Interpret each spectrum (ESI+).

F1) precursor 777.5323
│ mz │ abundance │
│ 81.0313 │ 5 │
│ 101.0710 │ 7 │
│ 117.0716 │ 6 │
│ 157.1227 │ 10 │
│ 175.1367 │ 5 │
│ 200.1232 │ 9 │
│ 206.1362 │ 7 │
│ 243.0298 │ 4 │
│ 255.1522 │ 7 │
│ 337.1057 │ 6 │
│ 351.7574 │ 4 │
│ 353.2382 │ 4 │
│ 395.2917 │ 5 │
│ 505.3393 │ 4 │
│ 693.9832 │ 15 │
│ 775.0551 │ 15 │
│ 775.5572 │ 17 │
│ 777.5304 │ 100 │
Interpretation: Fragments with one fitting formula: 157.1227 C9H17O2+, 101.0710 C4H9N2O+. Retention 9.2 min.

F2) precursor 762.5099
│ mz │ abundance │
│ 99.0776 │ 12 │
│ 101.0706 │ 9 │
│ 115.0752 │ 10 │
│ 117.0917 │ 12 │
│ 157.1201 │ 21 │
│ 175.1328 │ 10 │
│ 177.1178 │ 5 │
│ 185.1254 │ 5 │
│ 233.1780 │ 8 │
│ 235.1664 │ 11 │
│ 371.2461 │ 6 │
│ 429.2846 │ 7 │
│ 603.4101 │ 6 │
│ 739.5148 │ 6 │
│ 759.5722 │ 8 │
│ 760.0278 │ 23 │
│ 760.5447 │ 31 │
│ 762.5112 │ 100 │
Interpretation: Fragments with one fitting formula: 117.0917 C6H13O2+, 101.0706 C4H9N2O+. Retention 9.3 min.

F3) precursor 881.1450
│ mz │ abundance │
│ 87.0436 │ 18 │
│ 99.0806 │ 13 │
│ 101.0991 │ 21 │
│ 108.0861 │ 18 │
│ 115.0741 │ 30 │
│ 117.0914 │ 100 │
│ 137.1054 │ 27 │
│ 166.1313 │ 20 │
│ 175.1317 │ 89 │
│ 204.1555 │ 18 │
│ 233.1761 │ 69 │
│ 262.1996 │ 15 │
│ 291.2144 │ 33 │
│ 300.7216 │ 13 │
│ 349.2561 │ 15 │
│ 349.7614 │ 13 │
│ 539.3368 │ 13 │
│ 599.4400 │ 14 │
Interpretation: Fragments with one fitting formula: 117.0914 C6H13O2+, 99.0806 C6H11O+, 87.0436 C4H7O2+. Retention 9.3 min.

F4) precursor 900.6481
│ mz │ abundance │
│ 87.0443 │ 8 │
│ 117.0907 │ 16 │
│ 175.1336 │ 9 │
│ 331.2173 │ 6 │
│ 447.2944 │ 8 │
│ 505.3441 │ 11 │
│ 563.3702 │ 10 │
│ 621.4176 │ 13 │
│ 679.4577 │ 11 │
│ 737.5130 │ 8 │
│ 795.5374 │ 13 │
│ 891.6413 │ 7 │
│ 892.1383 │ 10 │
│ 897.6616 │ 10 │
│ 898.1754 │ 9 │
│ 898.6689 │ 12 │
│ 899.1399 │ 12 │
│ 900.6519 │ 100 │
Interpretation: Fragments with one fitting formula: 87.0443 C4H7O2+. Retention 9.3 min.

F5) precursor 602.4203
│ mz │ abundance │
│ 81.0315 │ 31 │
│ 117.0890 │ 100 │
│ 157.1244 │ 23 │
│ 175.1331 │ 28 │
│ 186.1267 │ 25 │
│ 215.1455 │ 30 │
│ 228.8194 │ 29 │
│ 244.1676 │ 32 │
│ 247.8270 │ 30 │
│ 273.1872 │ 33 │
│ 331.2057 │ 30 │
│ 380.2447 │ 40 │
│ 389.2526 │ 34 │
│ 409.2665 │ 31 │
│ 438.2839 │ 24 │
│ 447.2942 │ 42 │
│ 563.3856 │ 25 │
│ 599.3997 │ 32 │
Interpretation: No confident match or formula. Retention 9.3 min.

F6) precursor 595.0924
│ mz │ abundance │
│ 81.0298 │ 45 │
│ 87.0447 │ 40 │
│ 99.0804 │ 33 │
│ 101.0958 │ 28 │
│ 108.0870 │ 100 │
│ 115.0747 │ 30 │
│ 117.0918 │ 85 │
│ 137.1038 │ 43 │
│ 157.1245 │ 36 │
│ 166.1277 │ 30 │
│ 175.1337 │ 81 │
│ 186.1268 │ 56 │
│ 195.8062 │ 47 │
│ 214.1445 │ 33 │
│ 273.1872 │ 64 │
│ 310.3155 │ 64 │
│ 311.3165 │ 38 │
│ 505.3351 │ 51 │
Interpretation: Fragments with one fitting formula: 117.0918 C6H13O2+, 99.0804 C6H11O+, 87.0447 C4H7O2+. Retention 9.3 min.

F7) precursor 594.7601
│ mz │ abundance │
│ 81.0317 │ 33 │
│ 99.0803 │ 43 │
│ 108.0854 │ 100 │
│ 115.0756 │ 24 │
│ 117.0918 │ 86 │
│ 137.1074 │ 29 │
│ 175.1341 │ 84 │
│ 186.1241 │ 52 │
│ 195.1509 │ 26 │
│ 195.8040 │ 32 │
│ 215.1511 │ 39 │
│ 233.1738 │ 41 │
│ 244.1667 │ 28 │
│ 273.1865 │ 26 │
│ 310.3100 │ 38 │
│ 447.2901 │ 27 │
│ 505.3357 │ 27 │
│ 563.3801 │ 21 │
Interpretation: Fragments with one fitting formula: 137.1074 C8H13N2+, 117.0918 C6H13O2+, 115.0756 C6H11O2+. Retention 9.3 min.

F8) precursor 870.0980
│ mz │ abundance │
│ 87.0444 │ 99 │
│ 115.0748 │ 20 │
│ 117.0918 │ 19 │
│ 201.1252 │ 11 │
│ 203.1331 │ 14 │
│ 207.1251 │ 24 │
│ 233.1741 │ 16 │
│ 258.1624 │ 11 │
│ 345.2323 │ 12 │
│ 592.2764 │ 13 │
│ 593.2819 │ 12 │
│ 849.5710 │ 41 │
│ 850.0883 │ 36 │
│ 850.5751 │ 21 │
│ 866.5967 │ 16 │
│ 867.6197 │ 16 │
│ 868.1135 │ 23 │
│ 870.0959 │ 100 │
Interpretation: Precursor loses HF to 850.0883. Fragments with one fitting formula: 87.0444 C4H7O2+. Retention 9.3 min.

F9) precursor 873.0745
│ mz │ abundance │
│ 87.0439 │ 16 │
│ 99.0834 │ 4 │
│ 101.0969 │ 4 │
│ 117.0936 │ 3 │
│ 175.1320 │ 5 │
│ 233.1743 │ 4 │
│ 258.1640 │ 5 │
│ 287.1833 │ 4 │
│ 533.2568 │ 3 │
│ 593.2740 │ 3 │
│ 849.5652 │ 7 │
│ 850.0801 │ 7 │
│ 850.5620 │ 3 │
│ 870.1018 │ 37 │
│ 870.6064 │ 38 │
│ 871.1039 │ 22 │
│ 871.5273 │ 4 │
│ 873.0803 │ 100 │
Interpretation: Fragments with one fitting formula: 101.0969 C6H13O+, 87.0439 C4H7O2+. Retention 9.4 min.

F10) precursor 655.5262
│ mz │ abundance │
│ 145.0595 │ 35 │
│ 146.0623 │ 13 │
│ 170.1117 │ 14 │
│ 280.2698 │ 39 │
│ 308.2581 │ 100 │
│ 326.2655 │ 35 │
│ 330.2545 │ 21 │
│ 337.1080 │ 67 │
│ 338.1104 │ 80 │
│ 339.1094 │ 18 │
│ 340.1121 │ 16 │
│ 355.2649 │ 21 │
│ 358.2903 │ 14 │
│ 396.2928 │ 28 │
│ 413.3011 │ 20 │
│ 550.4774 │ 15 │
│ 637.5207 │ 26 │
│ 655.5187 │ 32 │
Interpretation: C37H71N2O7+; most likely C37H70N2O7 as [M+H]+. No structure assigned. Retention 9.4 min.

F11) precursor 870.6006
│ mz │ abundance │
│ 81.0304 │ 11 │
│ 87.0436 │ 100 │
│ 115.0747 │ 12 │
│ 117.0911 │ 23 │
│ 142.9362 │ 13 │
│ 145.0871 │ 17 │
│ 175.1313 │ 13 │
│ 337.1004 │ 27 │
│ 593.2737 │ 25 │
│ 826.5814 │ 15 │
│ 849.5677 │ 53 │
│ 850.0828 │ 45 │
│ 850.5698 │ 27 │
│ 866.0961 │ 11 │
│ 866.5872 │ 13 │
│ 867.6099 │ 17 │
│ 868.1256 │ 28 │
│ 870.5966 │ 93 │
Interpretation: Fragments with one fitting formula: 117.0911 C6H13O2+, 87.0436 C4H7O2+. Retention 9.4 min.

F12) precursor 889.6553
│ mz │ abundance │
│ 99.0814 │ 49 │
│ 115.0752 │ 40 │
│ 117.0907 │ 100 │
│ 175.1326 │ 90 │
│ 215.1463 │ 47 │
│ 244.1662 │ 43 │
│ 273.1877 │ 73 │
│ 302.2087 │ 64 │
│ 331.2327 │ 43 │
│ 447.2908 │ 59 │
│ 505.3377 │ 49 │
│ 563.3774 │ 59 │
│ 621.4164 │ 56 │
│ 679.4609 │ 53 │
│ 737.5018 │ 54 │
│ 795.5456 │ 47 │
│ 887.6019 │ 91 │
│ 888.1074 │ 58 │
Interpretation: Fragments with one fitting formula: 115.0752 C6H11O2+. Retention 9.4 min.

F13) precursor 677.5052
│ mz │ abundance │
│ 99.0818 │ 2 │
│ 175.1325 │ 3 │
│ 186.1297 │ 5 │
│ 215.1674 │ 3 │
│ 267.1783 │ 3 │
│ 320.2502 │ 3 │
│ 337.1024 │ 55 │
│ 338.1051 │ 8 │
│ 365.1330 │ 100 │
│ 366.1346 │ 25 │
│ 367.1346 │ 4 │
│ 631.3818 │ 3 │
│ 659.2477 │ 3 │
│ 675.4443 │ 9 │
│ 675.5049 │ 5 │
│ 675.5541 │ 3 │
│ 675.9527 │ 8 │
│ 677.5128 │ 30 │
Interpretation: Tentative composition C37H70N2NaO7+. A better scan would help confirm this. Retention 9.4 min.

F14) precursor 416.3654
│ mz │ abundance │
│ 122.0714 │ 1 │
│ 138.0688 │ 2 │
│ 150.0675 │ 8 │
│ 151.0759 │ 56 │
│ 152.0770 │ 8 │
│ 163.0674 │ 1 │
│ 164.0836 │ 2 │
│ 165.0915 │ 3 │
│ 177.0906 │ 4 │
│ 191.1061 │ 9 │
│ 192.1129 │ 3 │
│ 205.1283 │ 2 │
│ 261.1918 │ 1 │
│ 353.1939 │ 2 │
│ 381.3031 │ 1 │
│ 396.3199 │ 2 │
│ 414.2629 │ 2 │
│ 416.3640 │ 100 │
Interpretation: Ranked ion formulas (unconfirmed): C24H51NO2P+ 0.16. Fragments with one fitting formula: 165.0915 C10H13O2+, 151.0759 C9H11O2+. Retention 9.4 min.

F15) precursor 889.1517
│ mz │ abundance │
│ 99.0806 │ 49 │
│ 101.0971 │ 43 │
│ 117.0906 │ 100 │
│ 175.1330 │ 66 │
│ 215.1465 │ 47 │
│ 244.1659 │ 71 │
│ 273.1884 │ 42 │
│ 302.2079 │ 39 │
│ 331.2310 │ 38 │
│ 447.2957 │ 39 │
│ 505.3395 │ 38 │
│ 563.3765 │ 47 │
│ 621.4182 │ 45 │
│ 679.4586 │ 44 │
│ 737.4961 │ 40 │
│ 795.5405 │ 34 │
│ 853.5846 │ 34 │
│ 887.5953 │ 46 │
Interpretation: Fragments with one fitting formula: 99.0806 C6H11O+. Retention 9.4 min.

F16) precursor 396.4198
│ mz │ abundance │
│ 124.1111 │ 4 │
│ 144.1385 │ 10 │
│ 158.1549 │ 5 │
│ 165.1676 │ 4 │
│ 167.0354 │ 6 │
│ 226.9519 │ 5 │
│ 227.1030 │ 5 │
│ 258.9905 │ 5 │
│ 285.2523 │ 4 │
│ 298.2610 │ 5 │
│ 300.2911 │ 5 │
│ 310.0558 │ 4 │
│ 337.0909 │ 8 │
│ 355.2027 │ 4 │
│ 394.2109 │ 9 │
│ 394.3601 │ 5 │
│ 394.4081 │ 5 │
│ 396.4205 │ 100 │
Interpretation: Tentative composition C26H54NO+. A better scan would help confirm this. Retention 9.4 min.

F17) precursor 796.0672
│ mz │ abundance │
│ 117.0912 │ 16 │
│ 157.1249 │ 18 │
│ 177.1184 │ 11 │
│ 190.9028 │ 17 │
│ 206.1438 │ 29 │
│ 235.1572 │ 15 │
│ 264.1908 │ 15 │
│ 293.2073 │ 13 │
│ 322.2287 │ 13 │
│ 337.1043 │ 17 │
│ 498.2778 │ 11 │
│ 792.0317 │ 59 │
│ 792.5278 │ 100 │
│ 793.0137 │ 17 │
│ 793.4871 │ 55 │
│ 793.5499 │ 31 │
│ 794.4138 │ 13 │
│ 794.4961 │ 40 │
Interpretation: Fragments with one fitting formula: 117.0912 C6H13O2+. Retention 9.4 min.

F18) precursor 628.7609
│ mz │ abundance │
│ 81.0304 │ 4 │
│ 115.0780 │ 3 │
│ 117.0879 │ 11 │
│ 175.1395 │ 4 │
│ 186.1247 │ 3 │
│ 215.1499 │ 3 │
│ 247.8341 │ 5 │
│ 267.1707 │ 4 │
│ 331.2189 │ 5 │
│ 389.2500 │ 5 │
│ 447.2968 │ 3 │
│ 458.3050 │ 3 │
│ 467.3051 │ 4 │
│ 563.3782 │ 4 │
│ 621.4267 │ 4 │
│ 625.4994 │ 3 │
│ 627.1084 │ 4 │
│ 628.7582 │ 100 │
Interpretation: Likely inorganic or metal-containing ion. A better scan would help confirm this. (p = 0.76). Retention 9.5 min.

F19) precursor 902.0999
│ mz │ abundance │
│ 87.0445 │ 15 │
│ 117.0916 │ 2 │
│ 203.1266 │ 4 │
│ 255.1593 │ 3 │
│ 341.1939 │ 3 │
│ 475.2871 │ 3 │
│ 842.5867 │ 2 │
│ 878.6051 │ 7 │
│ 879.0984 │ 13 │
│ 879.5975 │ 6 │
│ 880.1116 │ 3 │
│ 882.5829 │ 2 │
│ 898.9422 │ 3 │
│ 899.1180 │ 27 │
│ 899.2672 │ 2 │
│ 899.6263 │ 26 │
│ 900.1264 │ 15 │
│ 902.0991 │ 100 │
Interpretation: Fragments with one fitting formula: 117.0916 C6H13O2+, 87.0445 C4H7O2+. Retention 9.5 min.

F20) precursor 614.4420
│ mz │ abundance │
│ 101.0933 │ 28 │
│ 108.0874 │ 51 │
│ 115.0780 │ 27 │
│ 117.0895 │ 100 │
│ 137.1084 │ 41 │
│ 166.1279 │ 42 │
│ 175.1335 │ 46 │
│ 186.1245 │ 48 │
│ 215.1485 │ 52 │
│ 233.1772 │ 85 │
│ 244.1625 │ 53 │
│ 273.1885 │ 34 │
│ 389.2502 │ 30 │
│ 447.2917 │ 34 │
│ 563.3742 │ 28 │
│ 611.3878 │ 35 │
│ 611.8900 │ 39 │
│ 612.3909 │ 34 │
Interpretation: Unassigned. Retention 9.5 min.

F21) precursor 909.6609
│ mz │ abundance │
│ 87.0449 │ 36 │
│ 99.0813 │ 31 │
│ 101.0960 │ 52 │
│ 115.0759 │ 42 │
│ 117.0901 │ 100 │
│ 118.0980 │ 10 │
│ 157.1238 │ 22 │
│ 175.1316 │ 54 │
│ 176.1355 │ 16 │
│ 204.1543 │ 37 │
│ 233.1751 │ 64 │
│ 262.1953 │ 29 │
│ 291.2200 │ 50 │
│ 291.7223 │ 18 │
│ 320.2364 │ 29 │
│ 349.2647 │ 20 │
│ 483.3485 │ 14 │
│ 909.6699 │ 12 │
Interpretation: Fragments with one fitting formula: 118.0980 C4H12N3O+, 115.0759 C6H11O2+, 101.0960 C6H13O+. Retention 9.5 min.

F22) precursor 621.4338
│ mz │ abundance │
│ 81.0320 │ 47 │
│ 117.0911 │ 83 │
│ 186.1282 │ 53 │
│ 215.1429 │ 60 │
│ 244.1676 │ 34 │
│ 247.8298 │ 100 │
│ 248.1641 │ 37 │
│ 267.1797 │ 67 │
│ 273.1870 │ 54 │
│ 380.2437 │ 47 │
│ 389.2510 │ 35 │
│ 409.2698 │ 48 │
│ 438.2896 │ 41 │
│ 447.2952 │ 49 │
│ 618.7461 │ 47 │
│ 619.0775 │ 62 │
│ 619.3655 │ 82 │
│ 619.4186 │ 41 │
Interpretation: Fragments with one fitting formula: 117.0911 C6H13O2+. Retention 9.5 min.

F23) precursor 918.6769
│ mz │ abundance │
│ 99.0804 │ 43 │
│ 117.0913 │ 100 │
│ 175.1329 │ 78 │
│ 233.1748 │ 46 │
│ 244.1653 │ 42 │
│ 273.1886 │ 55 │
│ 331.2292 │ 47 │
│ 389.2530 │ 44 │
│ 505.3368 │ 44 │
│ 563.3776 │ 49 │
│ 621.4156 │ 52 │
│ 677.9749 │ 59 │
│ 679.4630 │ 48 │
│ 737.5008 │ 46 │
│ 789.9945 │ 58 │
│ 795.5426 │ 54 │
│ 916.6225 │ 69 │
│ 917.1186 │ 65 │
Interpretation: Fragments with one fitting formula: 117.0913 C6H13O2+, 99.0804 C6H11O+. Retention 9.6 min.

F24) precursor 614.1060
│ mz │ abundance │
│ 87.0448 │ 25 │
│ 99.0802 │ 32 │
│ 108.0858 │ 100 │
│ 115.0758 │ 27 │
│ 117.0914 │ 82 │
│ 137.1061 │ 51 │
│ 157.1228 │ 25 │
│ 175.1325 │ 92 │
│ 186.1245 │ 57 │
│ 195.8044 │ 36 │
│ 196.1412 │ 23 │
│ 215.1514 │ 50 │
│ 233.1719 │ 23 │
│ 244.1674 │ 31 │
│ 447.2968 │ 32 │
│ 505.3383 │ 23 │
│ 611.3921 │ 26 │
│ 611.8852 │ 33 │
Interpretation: Fragments with one fitting formula: 157.1228 C9H17O2+, 117.0914 C6H13O2+, 115.0758 C6H11O2+, 87.0448 C4H7O2+. Retention 9.6 min.

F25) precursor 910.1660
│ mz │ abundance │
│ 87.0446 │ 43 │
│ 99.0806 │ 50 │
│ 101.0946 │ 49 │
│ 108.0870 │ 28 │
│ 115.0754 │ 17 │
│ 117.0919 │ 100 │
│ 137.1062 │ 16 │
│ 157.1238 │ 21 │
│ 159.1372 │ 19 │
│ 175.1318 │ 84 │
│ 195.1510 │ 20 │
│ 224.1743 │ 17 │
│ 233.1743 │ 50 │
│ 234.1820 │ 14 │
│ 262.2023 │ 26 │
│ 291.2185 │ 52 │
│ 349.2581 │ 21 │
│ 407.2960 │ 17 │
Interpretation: Fragments with one fitting formula: 115.0754 C6H11O2+, 99.0806 C6H11O+, 87.0446 C4H7O2+. Retention 9.6 min.

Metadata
Source: Homo sapiens
MS platform: maXis
Study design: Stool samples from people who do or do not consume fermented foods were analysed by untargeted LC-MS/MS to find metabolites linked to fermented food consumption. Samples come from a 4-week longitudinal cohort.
Material: feces
Title: Danone fermentation study
